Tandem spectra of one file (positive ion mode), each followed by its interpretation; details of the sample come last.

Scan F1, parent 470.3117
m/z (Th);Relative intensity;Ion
70.065;47;C4H8N+
98.096;149;C6H12N+
99.080;90;C6H11O+
100.076;999;C5H10NO+
116.107;58;C6H14NO+
140.107;111;C8H14NO+
158.117;154;C8H16NO2+
249.186;93;C16H25O2+
346.275;155;C22H36NO2+ loss of C3H8O5
347.259;46;C22H35O3+ loss of C3H9NO4
364.285;165;C22H38NO3+ loss of C3H6O4
365.269;152;C22H37O4+ loss of C3H7NO3
374.270;60;
375.254;54;
406.297;106;
424.307;41;
Call: Likely formula C25H43NO7 ([M+H]+, ion C25H44NO7+). Elutes at 8.7 min.
Ranked candidates for C25H43NO7 [M+H]+: Methymycin, CCC1OC(=O)C(C)C(OC2OC(C)CC(N(C)C)C2O)C(C)CC(C)C(=O)C=CC1(C)O 30%; Neomethymycin, CC1CC(N(C)C)C(O)C(OC2C(C)CC(C)C(=O)C=CC(C)C(C(C)O)OC(=O)C2C)O1 19%; none of these 51%

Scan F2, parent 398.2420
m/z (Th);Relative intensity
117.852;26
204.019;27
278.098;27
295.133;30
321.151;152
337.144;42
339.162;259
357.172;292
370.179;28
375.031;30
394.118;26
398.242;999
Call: Ion formula C21H33N3NaO3+; adduct and structure open. This ion alone may not settle the call. Elutes at 8.9 min.

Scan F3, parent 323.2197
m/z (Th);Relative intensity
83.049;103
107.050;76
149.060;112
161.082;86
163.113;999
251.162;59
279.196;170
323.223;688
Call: Small ions: 161.082 C8H9N4+, 83.049 C5H7O+. Elutes at 8.9 min.

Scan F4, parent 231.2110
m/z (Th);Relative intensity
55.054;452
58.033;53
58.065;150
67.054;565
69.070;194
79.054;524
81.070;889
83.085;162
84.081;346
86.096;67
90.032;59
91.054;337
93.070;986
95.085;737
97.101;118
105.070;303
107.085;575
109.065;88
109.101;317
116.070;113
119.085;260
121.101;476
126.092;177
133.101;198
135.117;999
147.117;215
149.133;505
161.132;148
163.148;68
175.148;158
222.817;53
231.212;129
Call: Mass differences fit C4H8 to 175.148. Small ions: 163.148 C12H19+, 161.132 C12H17+, 149.133 C11H17+, 147.117 C11H15+, 135.117 C10H15+, 133.101 C10H13+, 121.101 C9H13+, 119.085 C9H11+, 109.101 C8H13+, 107.085 C8H11+, 105.070 C8H9+, 97.101 C7H13+, 95.085 C7H11+, 93.070 C7H9+, 91.054 C7H7+, 83.085 C6H11+, 81.070 C6H9+, 79.054 C6H7+, 69.070 C5H9+, 67.054 C5H7+, 55.054 C4H7+. Commonly read as 91.054 (benzyl or tropylium), though other structures fit. Elutes at 9.0 min.

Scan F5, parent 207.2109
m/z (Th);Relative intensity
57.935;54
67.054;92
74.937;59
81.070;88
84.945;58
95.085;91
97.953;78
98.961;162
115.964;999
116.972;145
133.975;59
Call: Ion formula C15H27+; adduct and structure open. Some main peaks are unassigned, so the spectrum may be mixed. Elutes at 9.0 min.

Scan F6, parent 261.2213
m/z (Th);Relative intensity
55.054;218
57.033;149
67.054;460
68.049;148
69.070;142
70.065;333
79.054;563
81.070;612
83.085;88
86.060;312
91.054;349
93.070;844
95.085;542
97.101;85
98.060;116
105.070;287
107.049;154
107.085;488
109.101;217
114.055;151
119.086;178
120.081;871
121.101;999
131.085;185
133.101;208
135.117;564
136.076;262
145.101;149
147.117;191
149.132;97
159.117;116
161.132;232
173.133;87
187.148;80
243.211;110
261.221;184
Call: Mass differences fit H2O to 243.211. Small ions: 173.133 C13H17+, 161.132 C12H17+, 159.117 C12H15+, 147.117 C11H15+, 145.101 C11H13+, 135.117 C10H15+, 133.101 C10H13+, 131.085 C10H11+, 121.101 C9H13+, 119.086 C9H11+, 109.101 C8H13+, 107.085 C8H11+, 107.049 C7H7O+, 105.070 C8H9+, 97.101 C7H13+, 95.085 C7H11+, 93.070 C7H9+, 91.054 C7H7+, 83.085 C6H11+, 81.070 C6H9+, 79.054 C6H7+, 69.070 C5H9+, 67.054 C5H7+, 57.033 C3H5O+, 55.054 C4H7+. Commonly read as 91.054 (benzyl or tropylium), though other structures fit. Elutes at 9.1 min.

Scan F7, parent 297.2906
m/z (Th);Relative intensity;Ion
57.034;56;C3H5O+
57.070;203;C4H9+
67.054;561;C5H7+
69.070;312;C5H9+
79.054;183;C6H7+
81.070;746;C6H9+
83.085;197;C6H11+
91.054;117;C7H7+
93.070;217;C7H9+
95.085;712;C7H11+
97.065;77;C6H9O+
97.101;92;C7H13+
107.085;115;C8H11+ loss of C10H26N2O
109.101;311;C8H13+ loss of C10H24N2O
111.092;112;C6H11N2+ loss of C12H26O
121.101;254;C9H13+ loss of C9H24N2O
123.117;95;C9H15+ loss of C9H22N2O
129.102;214;C6H13N2O+ loss of C12H24
131.085;72;C10H11+ loss of C8H26N2O
133.065;126;
135.117;112;C10H15+ loss of C8H22N2O
149.134;65;
161.133;63;C12H17+ loss of C6H20N2O
177.165;68;
279.231;63;
297.291;999;precursor
Call: Ion formula probably C18H37N2O+. Elutes at 9.1 min.

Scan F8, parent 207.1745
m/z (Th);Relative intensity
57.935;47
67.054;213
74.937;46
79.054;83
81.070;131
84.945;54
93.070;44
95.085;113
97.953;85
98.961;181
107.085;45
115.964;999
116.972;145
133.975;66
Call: Likely formula C14H22O ([M+H]+, ion C14H23O+). Some main peaks are unassigned, so the spectrum may be mixed. Elutes at 9.2 min.

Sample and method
Source: Amycolatopsis japonicum
MS platform: Orbitrap ID-X
Preparation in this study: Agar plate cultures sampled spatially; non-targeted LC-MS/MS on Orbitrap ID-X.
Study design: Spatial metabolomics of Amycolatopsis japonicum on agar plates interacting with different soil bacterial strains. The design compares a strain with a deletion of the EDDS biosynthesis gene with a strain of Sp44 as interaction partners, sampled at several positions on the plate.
Sample metadata: setting: agar plate; genotype: EDDS gene deletion mutant
Project: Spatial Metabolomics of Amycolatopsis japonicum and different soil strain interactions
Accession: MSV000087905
